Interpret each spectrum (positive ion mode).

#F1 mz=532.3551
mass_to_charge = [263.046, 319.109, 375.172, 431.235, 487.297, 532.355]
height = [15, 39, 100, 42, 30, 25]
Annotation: Candidate ion formulas, none certain: C31H51NO4P+ (score 0.78, explains 100%). The first would be C31H50NO4P as [M+H]+. Under C31H51NO4P+: fragment formulas: 487.297 C29H44O4P+, 431.235 C25H36O4P+, 375.172 C21H28O4P+, 319.109 C17H20O4P+, 263.046 C13H12O4P+. Losses from the precursor: C2H7N to 487.297. Eluted at 5.7 min.

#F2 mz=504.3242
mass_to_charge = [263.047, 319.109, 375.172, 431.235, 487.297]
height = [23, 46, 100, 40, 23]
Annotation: [M+NH4]+ of C29H43O4P; best candidate, uncertain: CC(C)(C)c1cc2c(c(C(C)(C)C)c1)OP(=O)(O)Oc1c(cc(C(C)(C)C)cc1C(C)(C)C)C2. (p = 0.63). Eluted at 5.7 min.
Annotated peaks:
487.297: C29H44O4P+ (loss of NH3)
431.235: C25H36O4P+ (loss of C4H11N)
375.172: C21H28O4P+
319.109: C17H20O4P+
263.047: C13H12O4P+
Possible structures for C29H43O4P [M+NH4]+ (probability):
CC(C)(C)c1cc2c(c(C(C)(C)C)c1)OP(=O)(O)Oc1c(cc(C(C)(C)C)cc1C(C)(C)C)C2 (63%)
other (37%)

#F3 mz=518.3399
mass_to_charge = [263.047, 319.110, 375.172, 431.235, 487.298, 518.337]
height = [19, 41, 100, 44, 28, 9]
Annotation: Candidate ion formulas, none certain: C30H49NO4P+ (score 0.43, explains 94%). Losses from the precursor: CH5N to 487.298. Eluted at 5.8 min.

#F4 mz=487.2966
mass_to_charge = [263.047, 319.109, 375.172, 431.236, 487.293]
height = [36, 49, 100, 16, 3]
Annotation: [M+H]+ of C29H43O4P; best candidate, uncertain: CC(C)(C)c1cc2c(c(C(C)(C)C)c1)OP(=O)(O)Oc1c(cc(C(C)(C)C)cc1C(C)(C)C)C2. Class: Organic phosphoric acids and derivatives. (p = 0.54). Eluted at 5.8 min.
Annotated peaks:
487.293: precursor
431.236: C25H36O4P+ (loss of C4H8)
375.172: C21H28O4P+
319.109: C17H20O4P+
263.047: C13H12O4P+
Possible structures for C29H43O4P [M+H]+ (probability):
CC(C)(C)c1cc2c(c(C(C)(C)C)c1)OP(=O)(O)Oc1c(cc(C(C)(C)C)cc1C(C)(C)C)C2 (54%)
CC(C)(C)c1ccc2c(C(C)(C)C)c1Cc1c(C(C)(C)C)ccc(c1C(C)(C)C)OP(=O)(O)O2 (4%)
COP1(=O)Oc2c(cc(C(C)(C)C)cc2C(C)(C)C)-c2cc(C(C)(C)C)cc(C(C)(C)C)c2O1 (4%)
CC(C)(C)c1cc2c(c(C(C)(C)C)c1)Cc1c(cc(C(C)(C)C)cc1C(C)(C)C)OP(=O)(O)O2 (4%)
other (34%)

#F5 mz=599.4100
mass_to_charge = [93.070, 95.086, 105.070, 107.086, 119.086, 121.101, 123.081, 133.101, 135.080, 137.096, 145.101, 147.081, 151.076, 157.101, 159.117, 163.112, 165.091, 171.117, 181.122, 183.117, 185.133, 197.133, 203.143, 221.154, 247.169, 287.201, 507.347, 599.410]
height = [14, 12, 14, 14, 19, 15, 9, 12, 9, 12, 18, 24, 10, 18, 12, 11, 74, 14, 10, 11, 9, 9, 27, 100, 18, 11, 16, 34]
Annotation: Best ion formula, uncertain: C40H55O4+. (p = 0.81). Eluted at 5.8 min.
Annotated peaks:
599.410: precursor
507.347: C33H47O4+ (loss of C7H8)
287.201: C19H27O2+
247.169: C16H23O2+
221.154: C14H21O2+
203.143: C14H19O+
197.133: C15H17+
185.133: C14H17+
183.117: C14H15+
181.122: C11H17O2+
171.117: C13H15+
165.091: C10H13O2+
163.112: C11H15O+
159.117: C12H15+
157.101: C12H13+
151.076: C9H11O2+
147.081: C10H11O+
145.101: C11H13+
137.096: C9H13O+
135.080: C9H11O+
133.101: C10H13+
123.081: C8H11O+
121.101: C9H13+
119.086: C9H11+
107.086: C8H11+
105.070: C8H9+
95.086: C7H11+
93.070: C7H9+

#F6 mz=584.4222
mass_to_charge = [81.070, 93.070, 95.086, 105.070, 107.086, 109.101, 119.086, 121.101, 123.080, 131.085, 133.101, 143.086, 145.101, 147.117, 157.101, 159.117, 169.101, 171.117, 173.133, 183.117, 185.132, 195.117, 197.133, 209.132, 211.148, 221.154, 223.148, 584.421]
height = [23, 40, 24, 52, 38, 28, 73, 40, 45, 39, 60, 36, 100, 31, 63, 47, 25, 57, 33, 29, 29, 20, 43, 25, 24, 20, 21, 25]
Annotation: Candidate ion formulas, none certain: C38H54N3O2+ (score 0.30, explains 100%). By mass alone: 173.133 C13H17+, 171.117 C13H15+, 169.101 C13H13+, 159.117 C12H15+, 157.101 C12H13+, 147.117 C11H15+, 145.101 C11H13+, 143.086 C11H11+, 133.101 C10H13+, 131.085 C10H11+, 123.080 C8H11O+, 121.101 C9H13+, 119.086 C9H11+, 109.101 C8H13+, 107.086 C8H11+, 105.070 C8H9+, 95.086 C7H11+, 93.070 C7H9+, 81.070 C6H9+. Eluted at 5.8 min.

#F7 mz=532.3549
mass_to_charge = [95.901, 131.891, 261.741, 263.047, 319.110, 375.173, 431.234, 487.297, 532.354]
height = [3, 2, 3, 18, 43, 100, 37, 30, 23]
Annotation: Candidate ion formulas, none certain: C31H51NO4P+ (score 0.71, explains 87%). The first would be C31H50NO4P as [M+H]+. Under C31H51NO4P+: fragment formulas: 487.297 C29H44O4P+, 431.234 C25H36O4P+, 375.173 C21H28O4P+, 319.110 C17H20O4P+, 263.047 C13H12O4P+. Losses from the precursor: C2H7N to 487.297. Eluted at 5.8 min.

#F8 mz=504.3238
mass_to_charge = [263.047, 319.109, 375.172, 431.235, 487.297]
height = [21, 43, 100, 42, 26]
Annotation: [M+NH4]+ of C29H43O4P; best candidate, uncertain: CC(C)(C)c1cc2c(c(C(C)(C)C)c1)OP(=O)(O)Oc1c(cc(C(C)(C)C)cc1C(C)(C)C)C2. (p = 0.63). Eluted at 5.8 min.
Annotated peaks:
487.297: C29H44O4P+ (loss of NH3)
431.235: C25H36O4P+ (loss of C4H11N)
375.172: C21H28O4P+
319.109: C17H20O4P+
263.047: C13H12O4P+
Possible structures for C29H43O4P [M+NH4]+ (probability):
CC(C)(C)c1cc2c(c(C(C)(C)C)c1)OP(=O)(O)Oc1c(cc(C(C)(C)C)cc1C(C)(C)C)C2 (63%)
other (37%)

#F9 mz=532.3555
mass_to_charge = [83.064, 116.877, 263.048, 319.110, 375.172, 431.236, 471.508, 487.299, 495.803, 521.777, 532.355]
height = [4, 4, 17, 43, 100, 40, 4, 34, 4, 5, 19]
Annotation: Candidate ion formulas, none certain: C31H51NO4P+ (score 0.76, explains 76%). The first would be C31H50NO4P as [M+H]+. Under C31H51NO4P+: peaks explained: 487.299 C29H44O4P+, 431.236 C25H36O4P+, 375.172 C21H28O4P+, 319.110 C17H20O4P+, 263.048 C13H12O4P+. Eluted at 5.9 min.

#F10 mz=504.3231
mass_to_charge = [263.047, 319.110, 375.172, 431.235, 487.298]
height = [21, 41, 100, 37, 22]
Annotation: [M+NH4]+ of C29H43O4P; best candidate, uncertain: CC(C)(C)c1cc2c(c(C(C)(C)C)c1)OP(=O)(O)Oc1c(cc(C(C)(C)C)cc1C(C)(C)C)C2. (p = 0.63). Eluted at 6.0 min.
Annotated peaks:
487.298: C29H44O4P+ (loss of NH3)
431.235: C25H36O4P+ (loss of C4H11N)
375.172: C21H28O4P+
319.110: C17H20O4P+
263.047: C13H12O4P+
Possible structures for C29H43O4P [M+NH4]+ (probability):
CC(C)(C)c1cc2c(c(C(C)(C)C)c1)OP(=O)(O)Oc1c(cc(C(C)(C)C)cc1C(C)(C)C)C2 (63%)
other (37%)

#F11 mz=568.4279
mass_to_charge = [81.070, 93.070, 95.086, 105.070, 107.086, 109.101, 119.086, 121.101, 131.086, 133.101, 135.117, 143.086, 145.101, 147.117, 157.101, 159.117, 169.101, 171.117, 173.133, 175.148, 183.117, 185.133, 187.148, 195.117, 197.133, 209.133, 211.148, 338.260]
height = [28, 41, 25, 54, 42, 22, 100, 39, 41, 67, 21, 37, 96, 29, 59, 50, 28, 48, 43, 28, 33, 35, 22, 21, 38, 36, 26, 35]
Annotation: Candidate ion formulas, none certain: C36H59NO2P+ (score 0.10, explains 100%). By mass alone: 173.133 C13H17+, 171.117 C13H15+, 169.101 C13H13+, 159.117 C12H15+, 157.101 C12H13+, 147.117 C11H15+, 145.101 C11H13+, 143.086 C11H11+, 135.117 C10H15+, 133.101 C10H13+, 131.086 C10H11+, 121.101 C9H13+, 119.086 C9H11+, 109.101 C8H13+, 107.086 C8H11+, 105.070 C8H9+, 95.086 C7H11+, 93.070 C7H9+, 81.070 C6H9+. Eluted at 6.0 min.

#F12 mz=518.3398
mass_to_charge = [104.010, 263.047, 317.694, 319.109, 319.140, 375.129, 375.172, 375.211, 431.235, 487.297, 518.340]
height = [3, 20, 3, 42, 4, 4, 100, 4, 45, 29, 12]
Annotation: Candidate ion formulas, none certain: C30H49NO4P+ (score 0.32, explains 82%). Losses from the precursor: CH5N to 487.297. Eluted at 6.0 min.

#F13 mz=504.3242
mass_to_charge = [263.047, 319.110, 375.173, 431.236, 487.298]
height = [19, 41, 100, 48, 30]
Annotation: [M+NH4]+ of C29H43O4P; best candidate, uncertain: CC(C)(C)c1cc2c(c(C(C)(C)C)c1)OP(=O)(O)Oc1c(cc(C(C)(C)C)cc1C(C)(C)C)C2. (p = 0.63). Eluted at 6.1 min.
Annotated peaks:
487.298: C29H44O4P+ (loss of NH3)
431.236: C25H36O4P+ (loss of C4H11N)
375.173: C21H28O4P+
319.110: C17H20O4P+
263.047: C13H12O4P+
Possible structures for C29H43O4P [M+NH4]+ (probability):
CC(C)(C)c1cc2c(c(C(C)(C)C)c1)OP(=O)(O)Oc1c(cc(C(C)(C)C)cc1C(C)(C)C)C2 (63%)
other (37%)

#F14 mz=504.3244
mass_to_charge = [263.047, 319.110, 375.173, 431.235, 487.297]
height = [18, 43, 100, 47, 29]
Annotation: [M+NH4]+ of C29H43O4P; best candidate, uncertain: CC(C)(C)c1cc2c(c(C(C)(C)C)c1)OP(=O)(O)Oc1c(cc(C(C)(C)C)cc1C(C)(C)C)C2. (p = 0.63). Eluted at 6.2 min.
Annotated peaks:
487.297: C29H44O4P+ (loss of NH3)
431.235: C25H36O4P+ (loss of C4H11N)
375.173: C21H28O4P+
319.110: C17H20O4P+
263.047: C13H12O4P+
Possible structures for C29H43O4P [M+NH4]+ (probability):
CC(C)(C)c1cc2c(c(C(C)(C)C)c1)OP(=O)(O)Oc1c(cc(C(C)(C)C)cc1C(C)(C)C)C2 (63%)
other (37%)

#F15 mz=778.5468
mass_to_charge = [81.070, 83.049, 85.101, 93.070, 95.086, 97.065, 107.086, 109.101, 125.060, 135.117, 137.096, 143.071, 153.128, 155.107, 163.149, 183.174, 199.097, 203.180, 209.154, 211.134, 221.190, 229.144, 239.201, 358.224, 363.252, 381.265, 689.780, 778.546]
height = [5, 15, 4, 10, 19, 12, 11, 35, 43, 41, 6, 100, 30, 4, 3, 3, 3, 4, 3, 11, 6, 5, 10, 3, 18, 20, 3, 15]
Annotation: Best ion formula, uncertain: C44H76NO10+. (p = 0.59). Eluted at 6.2 min.
Annotated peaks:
778.546: precursor
381.265: C22H37O5+
363.252: C22H35O4+
239.201: C15H27O2+
229.144: C12H21O4+
221.190: C15H25O+
211.134: C12H19O3+
203.180: C15H23+
155.107: C9H15O2+
153.128: C10H17O+
143.071: C7H11O3+
137.096: C9H13O+
135.117: C10H15+
125.060: C7H9O2+
109.101: C8H13+
107.086: C8H11+
97.065: C6H9O+
95.086: C7H11+
93.070: C7H9+
85.101: C6H13+
83.049: C5H7O+
81.070: C6H9+

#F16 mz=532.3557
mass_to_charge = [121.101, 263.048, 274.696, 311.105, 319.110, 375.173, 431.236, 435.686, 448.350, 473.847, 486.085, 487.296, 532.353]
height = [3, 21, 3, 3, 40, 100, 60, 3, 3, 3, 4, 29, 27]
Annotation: Candidate ion formulas, none certain: C31H51NO4P+ (score 0.79, explains 77%). The first would be C31H50NO4P as [M+H]+. Under C31H51NO4P+: assigned ions: 487.296 C29H44O4P+, 431.236 C25H36O4P+, 375.173 C21H28O4P+, 319.110 C17H20O4P+, 263.048 C13H12O4P+. Losses from the precursor: C2H7N to 487.296. Eluted at 6.3 min.

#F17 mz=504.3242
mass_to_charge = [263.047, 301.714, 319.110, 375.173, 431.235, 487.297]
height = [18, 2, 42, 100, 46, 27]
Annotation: [M+NH4]+ of C29H43O4P; best candidate, uncertain: CC(C)(C)c1cc2c(c(C(C)(C)C)c1)OP(=O)(O)Oc1c(cc(C(C)(C)C)cc1C(C)(C)C)C2. (p = 0.63). Eluted at 6.3 min.
Annotated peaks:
487.297: C29H44O4P+ (loss of NH3)
431.235: C25H36O4P+ (loss of C4H11N)
375.173: C21H28O4P+
319.110: C17H20O4P+
263.047: C13H12O4P+
Possible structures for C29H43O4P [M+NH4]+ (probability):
CC(C)(C)c1cc2c(c(C(C)(C)C)c1)OP(=O)(O)Oc1c(cc(C(C)(C)C)cc1C(C)(C)C)C2 (63%)
other (37%)

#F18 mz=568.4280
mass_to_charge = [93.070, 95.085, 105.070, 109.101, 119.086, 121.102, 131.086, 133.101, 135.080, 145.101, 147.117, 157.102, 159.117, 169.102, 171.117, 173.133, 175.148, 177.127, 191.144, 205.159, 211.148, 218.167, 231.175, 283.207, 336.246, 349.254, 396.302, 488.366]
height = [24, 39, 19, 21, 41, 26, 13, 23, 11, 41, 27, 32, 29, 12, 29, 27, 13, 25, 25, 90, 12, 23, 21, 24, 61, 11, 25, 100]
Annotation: Candidate ion formulas, none certain: C36H59NO2P+ (score 0.12, explains 100%). By mass alone: 173.133 C13H17+, 171.117 C13H15+, 169.102 C13H13+, 159.117 C12H15+, 157.102 C12H13+, 147.117 C11H15+, 145.101 C11H13+, 135.080 C9H11O+, 133.101 C10H13+, 131.086 C10H11+, 121.102 C9H13+, 119.086 C9H11+, 109.101 C8H13+, 105.070 C8H9+, 95.085 C7H11+, 93.070 C7H9+. Eluted at 6.4 min.

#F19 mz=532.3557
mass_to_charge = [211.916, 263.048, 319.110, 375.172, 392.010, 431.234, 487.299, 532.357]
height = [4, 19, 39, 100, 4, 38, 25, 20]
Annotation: Candidate ion formulas, none certain: C31H51NO4P+ (score 0.75, explains 89%). The first would be C31H50NO4P as [M+H]+. Under C31H51NO4P+: main product ions: 487.299 C29H44O4P+, 431.234 C25H36O4P+, 375.172 C21H28O4P+, 319.110 C17H20O4P+, 263.048 C13H12O4P+. Eluted at 6.5 min.

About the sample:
Sample origin: Cucumis melo
Instrument: Q Exactive
Material: leaf 1
Treatment: Pseudomonas 1606
Title: bacterized plants
